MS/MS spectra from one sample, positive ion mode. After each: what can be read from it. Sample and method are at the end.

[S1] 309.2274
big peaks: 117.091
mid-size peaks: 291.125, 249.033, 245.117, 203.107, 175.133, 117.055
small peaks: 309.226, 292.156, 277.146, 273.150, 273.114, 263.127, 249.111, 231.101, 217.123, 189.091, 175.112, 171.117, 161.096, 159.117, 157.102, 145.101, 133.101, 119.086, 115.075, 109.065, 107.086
[M+H]+ of C15H32O6; a weak lead is PPG (5), CC(O)COC(C)COC(C)COC(C)COC(C)CO or something close to it. Estimated probability 0.56. Elutes at 5.3 min.
Peak formulas, by exact mass: 107.086: C8H11+; 109.065: C7H9O+; 115.075: C6H11O2+; 117.055: C5H9O3+; 117.091: C6H13O2+; 119.086: C9H11+; 133.101: C10H13+; 145.101: C11H13+; 157.102: C12H13+; 159.117: C12H15+; 161.096: C11H13O+; 175.133: C9H19O3+; 309.226: C15H33O6+ precursor

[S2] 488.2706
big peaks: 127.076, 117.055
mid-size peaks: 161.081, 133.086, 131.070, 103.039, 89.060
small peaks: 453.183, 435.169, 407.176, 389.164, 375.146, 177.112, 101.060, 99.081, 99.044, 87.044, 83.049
[M+NH4]+ of C20H38O12; a weak lead is O=C(O)CCOCCOCCOCCOCCOCCOCCOCCOCCC(=O)O or something close to it. Estimated probability 0.52. Elutes at 4.9 min.
Peak formulas, by exact mass: 87.044: C4H7O2+; 89.060: C4H9O2+; 99.044: C5H7O2+; 103.039: C4H7O3+; 117.055: C5H9O3+; 127.076: C7H11O2+; 131.070: C6H11O3+; 133.086: C6H13O3+; 161.081: C7H13O4+; 177.112: C8H17O4+

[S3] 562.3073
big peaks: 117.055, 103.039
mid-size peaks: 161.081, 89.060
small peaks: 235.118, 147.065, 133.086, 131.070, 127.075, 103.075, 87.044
Tentatively COC(=O)COCCOCCOCCOCCOCCOCCOCCOCCOCCOCC(=O)O (C23H44O14, [M+NH4]+). Class: Carboxylic acids and derivatives. Estimated probability 0.63. Elutes at 4.9 min.
Peak formulas, by exact mass: 87.044: C4H7O2+; 89.060: C4H9O2+; 103.039: C4H7O3+; 103.075: C5H11O2+; 117.055: C5H9O3+; 133.086: C6H13O3+; 147.065: C6H11O4+; 161.081: C7H13O4+
Structure candidates for C23H44O14 [M+NH4]+, most likely first: COC(=O)COCCOCCOCCOCCOCCOCCOCCOCCOCCOCC(=O)O 63%; something else 37%

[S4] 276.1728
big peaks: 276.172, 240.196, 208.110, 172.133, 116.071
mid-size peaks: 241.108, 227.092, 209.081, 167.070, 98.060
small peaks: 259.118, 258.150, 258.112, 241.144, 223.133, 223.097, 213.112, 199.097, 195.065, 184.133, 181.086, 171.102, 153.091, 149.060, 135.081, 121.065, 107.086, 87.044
Mass differences fit HCl to 240.196, C5H8 to 208.110. Low-mass fragments fit 172.133 C9H18NO2+, 135.081 C9H11O+, 121.065 C8H9O+, 116.071 C5H10NO2+, 107.086 C8H11+, 98.060 C5H8NO+. Formula: undetermined. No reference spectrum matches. Elutes at 5.2 min.

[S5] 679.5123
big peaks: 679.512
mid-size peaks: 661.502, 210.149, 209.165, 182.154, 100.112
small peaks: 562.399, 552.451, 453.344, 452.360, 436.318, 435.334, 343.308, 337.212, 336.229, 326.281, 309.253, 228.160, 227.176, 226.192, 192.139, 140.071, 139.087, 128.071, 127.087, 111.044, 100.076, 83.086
[M+H]+ of C36H66N6O6; a weak lead is O=C1CCCCC(=O)NCCCCCCNC(=O)CCCCC(=O)NCCCCCCNC(=O)CCCCC(=O)NCCCCCCN1 or something close to it. Class: Lactams. Estimated probability 0.51. Elutes at 5.3 min.
Peak formulas, by exact mass: 83.086: C6H11+; 100.112: C6H14N+; 111.044: C6H7O2+; 127.087: C6H11N2O+; 128.071: C6H10NO2+; 139.087: C7H11N2O+; 140.071: C7H10NO2+; 182.154: C11H20NO+; 209.165: C12H21N2O+; 210.149: C12H20NO2+; 226.192: C12H24N3O+; 227.176: C12H23N2O2+; 228.160: C12H22NO3+; 309.253: C18H33N2O2+; 326.281: C18H36N3O2+; 336.229: C18H30N3O3+; 337.212: C18H29N2O4+; 343.308: C18H39N4O2+; 435.334: C24H43N4O3+; 436.318: C24H42N3O4+; 452.360: C24H46N5O3+; 453.344: C24H45N4O4+; 661.502: C36H65N6O5+ loss of H2O; 679.512: C36H67N6O6+ precursor
Structure candidates for C36H66N6O6 [M+H]+, most likely first: O=C1CCCCC(=O)NCCCCCCNC(=O)CCCCC(=O)NCCCCCCNC(=O)CCCCC(=O)NCCCCCCN1 35%; something else 65%

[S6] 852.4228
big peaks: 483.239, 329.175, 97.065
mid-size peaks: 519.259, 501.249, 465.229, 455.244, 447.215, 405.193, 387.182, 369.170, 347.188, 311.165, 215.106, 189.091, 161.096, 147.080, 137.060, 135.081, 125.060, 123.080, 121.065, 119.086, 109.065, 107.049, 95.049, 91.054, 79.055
Low-mass fragments fit 147.080 C10H11O+, 137.060 C8H9O2+, 135.081 C9H11O+, 125.060 C7H9O2+, 123.080 C8H11O+, 121.065 C8H9O+, 119.086 C9H11+, 109.065 C7H9O+, 107.049 C7H7O+, 97.065 C6H9O+, 95.049 C6H7O+, 91.054 C7H7+, 79.055 C6H7+. Possible markers: 91.054 (benzyl or tropylium). Formula: undetermined. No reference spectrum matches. Elutes at 5.4 min.

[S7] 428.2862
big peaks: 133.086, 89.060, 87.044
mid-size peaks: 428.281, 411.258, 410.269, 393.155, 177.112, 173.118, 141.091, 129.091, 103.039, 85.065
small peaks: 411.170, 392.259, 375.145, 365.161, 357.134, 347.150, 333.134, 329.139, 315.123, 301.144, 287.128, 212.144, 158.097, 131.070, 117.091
Tentatively C=CCOCCOCCOCCOCCOCCOCCOCCOCCO (C19H38O9, [M+NH4]+). Class: Organooxygen compounds. Estimated probability 0.58. Elutes at 5.1 min.
Peak formulas, by exact mass: 85.065: C5H9O+; 87.044: C4H7O2+; 89.060: C4H9O2+; 103.039: C4H7O3+; 117.091: C6H13O2+; 129.091: C7H13O2+; 131.070: C6H11O3+; 133.086: C6H13O3+; 141.091: C8H13O2+; 158.097: C11H12N+; 173.118: C9H17O3+; 177.112: C8H17O4+; 212.144: C15H18N+; 428.281: C19H42NO9+ precursor
Structure candidates for C19H38O9 [M+NH4]+, most likely first: C=CCOCCOCCOCCOCCOCCOCCOCCOCCO 58%; C=C(C)OCCOCCOCCOCCOCCOCCOCCOCCO 5%; something else 37%

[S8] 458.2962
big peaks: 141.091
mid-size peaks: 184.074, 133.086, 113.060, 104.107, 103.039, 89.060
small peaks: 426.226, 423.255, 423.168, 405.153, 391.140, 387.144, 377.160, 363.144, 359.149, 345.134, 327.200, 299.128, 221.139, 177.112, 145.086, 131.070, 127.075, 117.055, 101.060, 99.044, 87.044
Ion C20H44NO10+, likely [M+NH4]+ of C20H40O10; structure open. Estimated probability 0.85. Elutes at 5.2 min.
Peak formulas, by exact mass: 87.044: C4H7O2+; 89.060: C4H9O2+; 99.044: C5H7O2+; 101.060: C5H9O2+; 103.039: C4H7O3+; 113.060: C6H9O2+; 117.055: C5H9O3+; 133.086: C6H13O3+; 141.091: C8H13O2+; 177.112: C8H17O4+; 184.074: C9H12O4+•

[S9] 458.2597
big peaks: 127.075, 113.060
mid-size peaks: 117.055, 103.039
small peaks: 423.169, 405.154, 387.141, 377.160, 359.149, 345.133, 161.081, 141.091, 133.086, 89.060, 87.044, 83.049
Ion C19H40NO11+, likely [M+NH4]+ of C19H36O11; structure open. Estimated probability 0.86. Elutes at 5.0 min.
Peak formulas, by exact mass: 87.044: C4H7O2+; 89.060: C4H9O2+; 103.039: C4H7O3+; 113.060: C6H9O2+; 117.055: C5H9O3+; 127.075: C7H11O2+; 133.086: C6H13O3+

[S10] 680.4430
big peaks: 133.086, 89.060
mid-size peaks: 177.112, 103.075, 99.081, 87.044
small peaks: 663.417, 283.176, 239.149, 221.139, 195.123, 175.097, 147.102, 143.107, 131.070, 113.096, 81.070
[M+NH4]+ of C30H62O15; a weak lead is OCCOCCOCCOCCOCCOCCOCCCCOCCOCCOCCOCCOCCOCCOCCO or something close to it. Class: Organooxygen compounds. Estimated probability 0.52. Elutes at 5.4 min.
Peak formulas, by exact mass: 81.070: C6H9+; 87.044: C4H7O2+; 89.060: C4H9O2+; 99.081: C6H11O+; 103.075: C5H11O2+; 131.070: C6H11O3+; 133.086: C6H13O3+; 143.107: C8H15O2+; 177.112: C8H17O4+; 663.417: C30H63O15+ loss of NH3
Structure candidates for C30H62O15 [M+NH4]+, most likely first: CCOCCOCCOCCOCCOCCOCCOCCOCCOCCOCCOCCOCCOCCOCCO 30%; OCCOCCOCCOCCOCCOCCOCCCCOCCOCCOCCOCCOCCOCCOCCO 17%; something else 53%

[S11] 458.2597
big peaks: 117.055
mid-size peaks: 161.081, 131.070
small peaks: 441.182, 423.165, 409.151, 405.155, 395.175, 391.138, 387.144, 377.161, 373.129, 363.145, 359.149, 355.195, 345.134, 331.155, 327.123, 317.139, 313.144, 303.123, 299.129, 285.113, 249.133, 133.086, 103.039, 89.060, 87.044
Ion C19H40NO11+, likely [M+NH4]+ of C19H36O11; structure open. A better scan would help confirm this. Estimated probability 0.92. Elutes at 5.4 min.
Peak formulas, by exact mass: 87.044: C4H7O2+; 89.060: C4H9O2+; 103.039: C4H7O3+; 117.055: C5H9O3+; 131.070: C6H11O3+; 133.086: C6H13O3+; 161.081: C7H13O4+
Structure candidates, most likely first: COC(=O)CCOCCOCCOCCOCCOCCOCCOCC(=O)OC as [M+NH4]+ 4%; COC(=O)COCCOCCOCCOCCOCCOCCOCCOC(C)=O as [M+NH4]+ 4%; NOCCOCCOCCOCCOCCOCCOCCOCCOCCC(=O)O as [M+H]+ 3%; something else 89%

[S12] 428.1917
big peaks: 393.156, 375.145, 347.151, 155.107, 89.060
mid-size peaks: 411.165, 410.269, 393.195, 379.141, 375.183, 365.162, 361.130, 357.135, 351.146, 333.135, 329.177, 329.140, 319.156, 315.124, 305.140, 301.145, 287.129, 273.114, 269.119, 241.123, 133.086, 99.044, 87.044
Ion C20H30NO9+, likely [M+NH4]+ of C20H26O9; structure open. Elutes at 5.4 min.

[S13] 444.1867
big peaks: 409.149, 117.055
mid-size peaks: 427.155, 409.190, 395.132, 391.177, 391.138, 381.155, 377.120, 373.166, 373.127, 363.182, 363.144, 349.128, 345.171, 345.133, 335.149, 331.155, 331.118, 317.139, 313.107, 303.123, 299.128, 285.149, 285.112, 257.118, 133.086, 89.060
Ion C20H30NO10+, likely [M+NH4]+ of C20H26O10; structure open. Estimated probability 0.75. Elutes at 5.2 min.
Peak formulas, by exact mass: 89.060: C4H9O2+; 117.055: C5H9O3+; 133.086: C6H13O3+; 285.112: C17H17O4+; 285.149: C18H21O3+; 299.128: C18H19O4+; 303.123: C17H19O5+; 313.107: C18H17O5+; 317.139: C18H21O5+; 331.118: C18H19O6+; 331.155: C19H23O5+; 335.149: C18H23O6+; 345.133: C19H21O6+ loss of CH9NO4; 349.128: C18H21O7+ loss of C2H9NO3; 363.144: C19H23O7+ loss of CH7NO3; 381.155: C19H25O8+ loss of CH5NO2; 391.138: C20H23O8+ loss of 2 H2O + NH3; 409.149: C20H25O9+ loss of H2O + NH3

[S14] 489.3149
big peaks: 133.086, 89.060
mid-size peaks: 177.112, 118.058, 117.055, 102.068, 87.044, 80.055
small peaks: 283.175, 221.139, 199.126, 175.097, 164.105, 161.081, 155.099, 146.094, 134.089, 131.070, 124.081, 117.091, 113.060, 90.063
Low-mass fragments fit 133.086 C6H13O3+, 117.055 C5H9O3+, 89.060 C4H9O2+, 87.044 C4H7O2+. Possible markers: 133.086 (polyethylene glycol unit), 89.060 (polyethylene glycol unit). Formula: undetermined. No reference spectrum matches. Elutes at 5.3 min.

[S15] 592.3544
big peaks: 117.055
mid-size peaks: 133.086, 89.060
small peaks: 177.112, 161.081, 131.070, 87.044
[M+NH4]+ of C25H50O14, probably COC(=O)COCCOCCOCCOCCOCCOCCOCCOCCOCCOCCOCCO. Class: Carboxylic acids and derivatives. Estimated probability 0.74. Elutes at 4.9 min.
Peak formulas, by exact mass: 87.044: C4H7O2+; 89.060: C4H9O2+ (*CCOCCO); 117.055: C5H9O3+; 133.086: C6H13O3+ (*CCOCCOCCO); 161.081: C7H13O4+; 177.112: C8H17O4+ (*CCOCCOCCOCCO)
Structure candidates for C25H50O14 [M+NH4]+, most likely first: COC(=O)COCCOCCOCCOCCOCCOCCOCCOCCOCCOCCOCCO 74%; something else 26%

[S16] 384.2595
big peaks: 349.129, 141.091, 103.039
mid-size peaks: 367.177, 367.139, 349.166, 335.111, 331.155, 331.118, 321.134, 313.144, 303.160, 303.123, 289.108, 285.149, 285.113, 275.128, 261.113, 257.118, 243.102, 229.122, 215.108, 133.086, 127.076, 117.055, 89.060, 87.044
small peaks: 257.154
Ion C17H38NO8+, likely [M+NH4]+ of C17H34O8; structure open. Much of the strong signal is not assigned to this ion. Elutes at 5.0 min.

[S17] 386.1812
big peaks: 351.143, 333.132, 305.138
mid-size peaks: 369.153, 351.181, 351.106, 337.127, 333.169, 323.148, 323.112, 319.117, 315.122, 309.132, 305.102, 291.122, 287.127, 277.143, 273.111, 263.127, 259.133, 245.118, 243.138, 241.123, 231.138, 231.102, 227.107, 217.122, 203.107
Ion C18H28NO8+, likely [M+NH4]+ of C18H24O8; structure open. Estimated probability 0.99. Elutes at 5.0 min.
Peak formulas, by exact mass: 203.107: C13H15O2+; 217.122: C14H17O2+; 227.107: C15H15O2+; 231.138: C15H19O2+; 241.123: C16H17O2+; 243.138: C16H19O2+; 245.118: C15H17O3+; 259.133: C16H19O3+; 263.127: C15H19O4+; 273.111: C16H17O4+; 277.143: C16H21O4+; 287.127: C17H19O4+ loss of CH9NO4; 291.122: C16H19O5+ loss of C2H9NO3; 305.102: C16H17O6+ loss of C2H11NO2; 305.138: C17H21O5+ loss of CH7NO3; 323.112: C16H19O7+ loss of C2H9NO

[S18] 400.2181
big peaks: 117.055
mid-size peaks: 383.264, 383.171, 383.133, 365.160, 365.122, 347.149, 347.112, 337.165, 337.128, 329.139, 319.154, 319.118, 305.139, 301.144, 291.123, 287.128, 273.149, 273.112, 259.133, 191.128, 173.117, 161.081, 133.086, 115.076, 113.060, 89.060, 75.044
Ion formula C16H34NO10+; adduct and structure open. A better scan would help confirm this. Much of the strong signal is not assigned to this ion. Elutes at 5.0 min.

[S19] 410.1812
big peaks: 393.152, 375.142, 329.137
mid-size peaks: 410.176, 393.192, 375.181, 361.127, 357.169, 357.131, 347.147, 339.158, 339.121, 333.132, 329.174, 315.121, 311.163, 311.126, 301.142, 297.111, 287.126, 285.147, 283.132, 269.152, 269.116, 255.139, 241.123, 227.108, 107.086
Ion formula C20H28NO8+; adduct and structure open. A better scan would help confirm this. Elutes at 5.3 min.

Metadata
Source given for the study: Ocean Environmental Samples
Instrument: Q Exactive
Method: Q Exactive
Title: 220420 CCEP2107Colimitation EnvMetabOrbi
